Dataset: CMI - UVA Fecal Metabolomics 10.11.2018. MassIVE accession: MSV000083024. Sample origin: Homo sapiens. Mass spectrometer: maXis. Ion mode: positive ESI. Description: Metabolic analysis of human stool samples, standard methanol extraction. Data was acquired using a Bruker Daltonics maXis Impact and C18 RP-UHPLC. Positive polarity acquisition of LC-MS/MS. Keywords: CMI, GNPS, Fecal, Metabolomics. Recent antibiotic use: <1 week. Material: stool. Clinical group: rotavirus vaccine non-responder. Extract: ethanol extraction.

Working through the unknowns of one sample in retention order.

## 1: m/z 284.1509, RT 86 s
strong (>30%): 121.066 [C8H9O+] 266.140 [C14H20NO4+]
medium (5-30%): 80.051 [C5H6N+] 121.093 126.013 127.063 128.069 133.064 146.974 267.141
Annotation: Tentatively 3,4,5,6-tetrahydroxy-2-(2-phenylethylamino)hexanal, O=CC(NCCc1ccccc1)C(O)C(O)C(O)CO or a related isomer (C14H21NO5, [M+H]+). This scan alone may not settle the call.
Possible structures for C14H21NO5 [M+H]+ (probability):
  3,4,5,6-tetrahydroxy-2-(2-phenylethylamino)hexanal, O=CC(NCCc1ccccc1)C(O)C(O)C(O)CO 0.40
  none of these 0.60

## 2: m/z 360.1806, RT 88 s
strong (>30%): 105.033 163.076 [C10H11O2+]
medium (5-30%): 91.056 163.009 163.050 170.996 241.040 292.920 321.102
weak (<5%): 251.067
Annotation: Ion formula C20H26NO5+; adduct and structure open. This scan alone may not settle the call.

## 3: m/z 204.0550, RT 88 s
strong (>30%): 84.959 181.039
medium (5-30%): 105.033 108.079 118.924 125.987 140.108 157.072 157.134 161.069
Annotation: No confident formula. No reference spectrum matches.
